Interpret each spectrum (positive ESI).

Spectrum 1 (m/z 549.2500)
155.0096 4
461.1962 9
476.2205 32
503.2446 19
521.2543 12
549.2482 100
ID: Precursor loses CO to 521.2543, CH2O2 to 503.2446. Ranked ion formulas (unconfirmed): C23H42NaO13+ (score 0.26, explains 100%). tR 17.0 min.

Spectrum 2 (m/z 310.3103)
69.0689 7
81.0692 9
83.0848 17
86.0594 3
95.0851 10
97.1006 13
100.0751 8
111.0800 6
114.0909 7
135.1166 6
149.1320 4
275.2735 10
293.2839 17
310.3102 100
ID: Precursor loses NH3 to 293.2839, H2O + NH3 to 275.2735. Likely formula C20H39NO ([M+H]+, ion C20H40NO+). Confidence 0.83. tR 17.4 min.

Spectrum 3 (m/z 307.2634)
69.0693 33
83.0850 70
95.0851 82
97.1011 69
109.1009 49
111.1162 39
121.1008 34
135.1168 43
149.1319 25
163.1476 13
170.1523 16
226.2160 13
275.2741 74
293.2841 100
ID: The ion is C20H35O2+. Confidence 1.00. tR 17.4 min.

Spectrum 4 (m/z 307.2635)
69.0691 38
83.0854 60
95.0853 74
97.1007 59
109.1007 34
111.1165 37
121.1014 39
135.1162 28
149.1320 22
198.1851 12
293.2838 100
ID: The ion is C20H35O2+. Confidence 1.00. tR 17.5 min.

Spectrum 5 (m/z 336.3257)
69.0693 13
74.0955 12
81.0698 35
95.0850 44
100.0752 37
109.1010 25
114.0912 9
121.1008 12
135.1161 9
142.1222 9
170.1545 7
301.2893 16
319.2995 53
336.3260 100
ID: Precursor loses NH3 to 319.2995, H2O + NH3 to 301.2893. Tentatively the lipid FA 22:2 amide (C22H41NO, [M+H]+). Confidence 0.61. tR 17.8 min.

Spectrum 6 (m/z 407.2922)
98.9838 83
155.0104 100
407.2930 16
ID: Likely formula C21H43O5P ([M+H]+, ion C21H44O5P+). Confidence 0.71. tR 17.9 min.
Chance of each structure for C21H43O5P [M+H]+: 1-octadecoxyprop-1-enyl dihydrogen phosphate, CC=C(OCCCCCCCCCCCCCCCCCC)OP(=O)(O)O (23%) | ethyl 2-dioctoxyphosphorylpropanoate, CCCCCCCCOP(=O)(OCCCCCCCC)C(C)C(=O)OCC (5%) | something else (72%)

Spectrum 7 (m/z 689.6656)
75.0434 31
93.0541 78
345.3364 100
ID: The ion at 345.3364 would be the monomer if this is a proton-bound dimer. By mass alone: 93.0541 C3H9O3+, 75.0434 C3H7O2+. tR 18.2 min.

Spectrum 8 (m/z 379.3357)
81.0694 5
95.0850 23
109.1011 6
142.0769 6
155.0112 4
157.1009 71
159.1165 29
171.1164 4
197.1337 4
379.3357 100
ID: Best ion formula, uncertain: C28H43+. Confidence 0.77. tR 18.3 min.
Chance of each structure: Cc1c2c(cc3c1CCC1(C)C3CCC1C(C)CCC(C)C(C)C)CC(O)CC2 as [M+H-H2O]+ (7%) | Cc1c2c(cc3c1CCC1(C)C3CCC1C(C)CCC(C)C(C)C)CCC=C2 as [M+H]+ (6%) | something else (87%)

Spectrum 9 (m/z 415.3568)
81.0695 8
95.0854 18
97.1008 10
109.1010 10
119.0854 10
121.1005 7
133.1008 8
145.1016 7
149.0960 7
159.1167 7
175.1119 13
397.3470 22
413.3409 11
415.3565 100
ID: Precursor loses H2O to 397.3470. Likely formula C28H46O2 ([M+H]+, ion C28H47O2+). This scan alone may not settle the call. Confidence 0.76. tR 18.5 min.
Chance of each structure for C28H46O2 [M+H]+: CC(C)C(C)CCC(C)C1CCC2C3C(C=O)=C4CC(O)CCC4(C)C3CCC12C (15%) | 7-Ketocampesterol, CC(C)C(C)CCC(C)C1CCC2C3C(=O)C=C4CC(O)CCC4(C)C3CCC12C (11%) | CC(C)CCCC(C)C1CCC2C3C(=O)C4CC45CC(O)CCC5(C)C3CCC12C (6%) | CCC(CCCC1CCC2C3C(=O)C=C4CC(O)CCC4(C)C3CCC12C)C(C)C (5%) | CC(C)C(C)CCC(C)C1CCC2C3CCC4CC(=O)CCC4(C)C3C(=O)CC12C (3%) | something else (60%)

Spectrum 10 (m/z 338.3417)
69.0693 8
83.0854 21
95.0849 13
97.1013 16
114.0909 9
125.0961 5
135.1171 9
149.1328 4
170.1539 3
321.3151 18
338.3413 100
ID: Precursor loses NH3 to 321.3151. Tentatively the lipid FA 22:1 amide (C22H43NO, [M+H]+). Confidence 0.53. tR 18.6 min.

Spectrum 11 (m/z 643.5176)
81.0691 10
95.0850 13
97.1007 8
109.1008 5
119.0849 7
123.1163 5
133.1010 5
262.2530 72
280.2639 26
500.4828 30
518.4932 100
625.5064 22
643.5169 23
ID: Precursor loses H2O to 625.5064. [M+H]+ of C36H71N2O5P; a weak lead is CCCCCCCCCC=CCCC=CC(O)C(COP(=O)(O)CCN)NC(=O)CCCCCCCCCCCCCCC or something close to it. Confidence 0.58. tR 19.0 min.
Chance of each structure for C36H71N2O5P [M+H]+: CCCCCCCCCC=CCCC=CC(O)C(COP(=O)(O)CCN)NC(=O)CCCCCCCCCCCCCCC (58%) | something else (42%)

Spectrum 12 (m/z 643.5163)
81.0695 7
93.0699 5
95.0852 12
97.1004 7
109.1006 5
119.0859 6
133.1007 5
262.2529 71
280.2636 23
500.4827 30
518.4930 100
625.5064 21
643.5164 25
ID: Precursor loses H2O to 625.5064. [M+H]+ of C36H71N2O5P; a weak lead is CCCCCCCCCC=CCCC=CC(O)C(COP(=O)(O)CCN)NC(=O)CCCCCCCCCCCCCCC or something close to it. Confidence 0.58. tR 19.0 min.
Chance of each structure for C36H71N2O5P [M+H]+: CCCCCCCCCC=CCCC=CC(O)C(COP(=O)(O)CCN)NC(=O)CCCCCCCCCCCCCCC (58%) | something else (42%)

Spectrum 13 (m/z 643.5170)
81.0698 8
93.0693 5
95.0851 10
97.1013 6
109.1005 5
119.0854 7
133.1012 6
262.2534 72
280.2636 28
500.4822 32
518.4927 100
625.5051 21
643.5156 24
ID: Precursor loses H2O to 625.5051. [M+H]+ of C36H71N2O5P; a weak lead is CCCCCCCCCC=CCCC=CC(O)C(COP(=O)(O)CCN)NC(=O)CCCCCCCCCCCCCCC or something close to it. Confidence 0.58. tR 19.0 min.
Chance of each structure for C36H71N2O5P [M+H]+: CCCCCCCCCC=CCCC=CC(O)C(COP(=O)(O)CCN)NC(=O)CCCCCCCCCCCCCCC (58%) | something else (42%)

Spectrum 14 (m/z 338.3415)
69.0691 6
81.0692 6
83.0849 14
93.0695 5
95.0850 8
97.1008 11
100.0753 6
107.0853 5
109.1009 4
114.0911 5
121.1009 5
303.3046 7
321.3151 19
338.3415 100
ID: Precursor loses NH3 to 321.3151, H2O + NH3 to 303.3046. Likely formula C22H43NO ([M+H]+, ion C22H44NO+). Class: Fatty Acyls. Confidence 0.95. tR 19.1 min.

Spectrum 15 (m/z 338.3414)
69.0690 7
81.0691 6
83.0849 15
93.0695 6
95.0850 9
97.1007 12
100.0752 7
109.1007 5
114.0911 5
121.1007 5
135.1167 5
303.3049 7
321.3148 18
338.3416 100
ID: Precursor loses NH3 to 321.3148, H2O + NH3 to 303.3049. Likely formula C22H43NO ([M+H]+, ion C22H44NO+). Class: Fatty Acyls. Confidence 0.95. tR 19.1 min.

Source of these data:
Source: Montastraea cavernosa
MS platform: impact II
Preparation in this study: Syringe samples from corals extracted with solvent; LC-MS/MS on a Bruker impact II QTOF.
Material: coral syringe sample
Dataset: Broward County SCTLD Diseased, Recovered, Healthy Corals, Cultured Symbiodiniaceae
MassIVE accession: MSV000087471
